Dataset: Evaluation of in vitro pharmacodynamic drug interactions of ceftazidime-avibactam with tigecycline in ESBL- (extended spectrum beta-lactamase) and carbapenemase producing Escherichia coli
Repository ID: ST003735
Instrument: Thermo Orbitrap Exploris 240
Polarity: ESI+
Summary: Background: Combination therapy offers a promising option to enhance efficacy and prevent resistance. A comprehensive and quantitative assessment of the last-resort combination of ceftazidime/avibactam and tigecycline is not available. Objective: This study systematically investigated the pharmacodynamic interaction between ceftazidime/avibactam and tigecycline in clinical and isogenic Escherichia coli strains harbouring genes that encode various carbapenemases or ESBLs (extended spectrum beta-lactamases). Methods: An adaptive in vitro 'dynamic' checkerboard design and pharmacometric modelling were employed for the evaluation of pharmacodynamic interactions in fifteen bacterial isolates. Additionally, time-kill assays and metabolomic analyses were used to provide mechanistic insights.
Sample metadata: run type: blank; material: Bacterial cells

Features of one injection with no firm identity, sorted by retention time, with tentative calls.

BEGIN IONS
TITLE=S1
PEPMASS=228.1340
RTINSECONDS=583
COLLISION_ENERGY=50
70.065 58 C4H8N+
72.081 56 C4H10N+
84.081 95 C5H10N+
87.083 27
99.055 31 C4H7N2O+
112.076 42 C6H10NO+
127.086 47 C6H11N2O+
153.136 26
183.113 40 C9H15N2O2+ (loss of CH3NO)
189.047 28
211.145 100
END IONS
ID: The ion is C10H18N3O3+. This ion alone may not settle the call. The spectrum may be mixed.

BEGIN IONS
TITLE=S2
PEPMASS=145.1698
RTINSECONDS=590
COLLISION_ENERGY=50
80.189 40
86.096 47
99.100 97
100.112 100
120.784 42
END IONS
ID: Likely formula C8H20N2 ([M+H]+, ion C8H21N2+). Some main peaks are unassigned, so the spectrum may be mixed.

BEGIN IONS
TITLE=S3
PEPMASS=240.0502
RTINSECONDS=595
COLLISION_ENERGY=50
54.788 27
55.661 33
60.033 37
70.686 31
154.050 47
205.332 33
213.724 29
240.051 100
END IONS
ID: Best ion formula, uncertain: C10H10NO6+. A better scan would help confirm this. Some main peaks are unassigned, so the spectrum may be mixed.

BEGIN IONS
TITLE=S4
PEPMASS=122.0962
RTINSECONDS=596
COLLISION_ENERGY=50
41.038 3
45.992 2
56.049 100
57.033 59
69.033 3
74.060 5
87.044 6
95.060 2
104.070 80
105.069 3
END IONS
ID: The ion is C8H12N+. The spectrum may be mixed.

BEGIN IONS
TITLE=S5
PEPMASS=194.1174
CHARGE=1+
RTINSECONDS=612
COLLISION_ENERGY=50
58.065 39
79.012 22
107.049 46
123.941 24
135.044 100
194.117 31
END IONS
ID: Losses from the precursor: C3H9N to 135.044. Small ions: 107.049 C7H7O+, 58.065 C3H8N+. No formula scored well. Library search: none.

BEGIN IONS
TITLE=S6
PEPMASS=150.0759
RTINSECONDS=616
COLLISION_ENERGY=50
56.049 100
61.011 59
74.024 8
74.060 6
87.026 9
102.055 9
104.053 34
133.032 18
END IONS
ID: Likely formula C5H11NO4 ([M+H]+, ion C5H12NO4+). Some main peaks are unassigned, so the spectrum may be mixed. The spectrum may be mixed.

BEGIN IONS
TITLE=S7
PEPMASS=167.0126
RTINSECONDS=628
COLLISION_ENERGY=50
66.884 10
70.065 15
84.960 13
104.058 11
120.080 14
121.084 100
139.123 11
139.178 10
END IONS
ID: No formula scored well. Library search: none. The spectrum may be mixed.

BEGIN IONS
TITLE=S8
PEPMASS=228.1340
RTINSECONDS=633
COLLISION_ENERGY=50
70.065 37 C4H8N+
72.081 49 C4H10N+
84.081 84 C5H10N+
99.055 42 C4H7N2O+
99.092 60 C5H11N2+
112.076 40 C6H10NO+
127.087 71 C6H11N2O+
138.129 23
183.113 52 C9H15N2O2+ (loss of CH3NO)
183.150 42
210.956 26
211.144 100
END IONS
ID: The ion is C10H18N3O3+. This ion alone may not settle the call. The spectrum may be mixed.

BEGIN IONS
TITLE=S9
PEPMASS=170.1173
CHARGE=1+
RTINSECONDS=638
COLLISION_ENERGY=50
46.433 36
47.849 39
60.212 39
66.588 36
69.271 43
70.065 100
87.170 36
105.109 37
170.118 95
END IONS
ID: The ion is C9H16NO2+. A better scan would help confirm this. Some main peaks are unassigned, so the spectrum may be mixed.

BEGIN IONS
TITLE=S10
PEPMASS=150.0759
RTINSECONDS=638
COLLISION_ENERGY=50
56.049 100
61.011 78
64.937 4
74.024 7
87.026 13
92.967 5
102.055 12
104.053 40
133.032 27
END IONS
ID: Likely formula C5H11NO4 ([M+H]+, ion C5H12NO4+). Some main peaks are unassigned, so the spectrum may be mixed. The spectrum may be mixed.

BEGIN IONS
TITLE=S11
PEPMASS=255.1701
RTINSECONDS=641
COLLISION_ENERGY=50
70.065 55 C4H8N+
86.096 100 C5H12N+
113.911 36
184.792 33
252.965 36
END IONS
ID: Best ion formula, uncertain: C13H23N2O3+.

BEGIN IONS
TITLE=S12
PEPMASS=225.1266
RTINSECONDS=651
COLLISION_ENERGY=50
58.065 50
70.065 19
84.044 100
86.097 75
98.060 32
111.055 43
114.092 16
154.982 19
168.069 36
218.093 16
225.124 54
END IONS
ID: Tentative formulas, best first: C8H21N2O3S+ (score 0.87, explains 79%). Top candidate: [M+H]+ of C8H20N2O3S. Under C8H21N2O3S+: assigned ions: 168.069 C5H14NO3S+, 114.092 C6H12NO+, 111.055 C5H7N2O+, 98.060 C5H8NO+, 86.097 C5H12N+, 84.044 C4H6NO+, 70.065 C4H8N+, 58.065 C3H8N+. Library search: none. The spectrum may be mixed.

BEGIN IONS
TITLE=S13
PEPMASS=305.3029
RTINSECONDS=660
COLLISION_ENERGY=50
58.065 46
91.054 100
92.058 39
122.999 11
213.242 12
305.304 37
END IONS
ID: [M]+ of C21H38N: Benzododecinium, CCCCCCCCCCCC[N+](C)(C)Cc1ccccc1, or an isomer much like it. What was isolated is the M+1 isotope of that ion.

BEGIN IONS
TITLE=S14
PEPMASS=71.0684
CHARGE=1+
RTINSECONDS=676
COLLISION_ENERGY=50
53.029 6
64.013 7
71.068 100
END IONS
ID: The ion is C4H8N+. What was isolated is the M+1 isotope of that ion.

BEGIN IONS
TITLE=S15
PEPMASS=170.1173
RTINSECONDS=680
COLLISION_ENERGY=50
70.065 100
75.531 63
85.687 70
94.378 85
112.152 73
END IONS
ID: The ion is C9H16NO2+. A better scan would help confirm this. Some main peaks are unassigned, so the spectrum may be mixed.

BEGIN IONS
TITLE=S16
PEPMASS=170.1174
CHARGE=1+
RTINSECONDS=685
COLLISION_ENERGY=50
67.480 49
70.065 82 C4H8N+
78.521 50
83.589 50
99.044 70 C5H7O2+ (loss of C4H9N)
170.117 100 C9H16NO2+ precursor
END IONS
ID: Likely formula C9H15NO2 ([M+H]+, ion C9H16NO2+).
Structure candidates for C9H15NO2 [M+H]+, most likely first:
  2-methyl-4-pyrrolidin-1-ylbut-2-enoic acid, CC(=CCN1CCCC1)C(=O)O (0.32)
  something else (0.68)
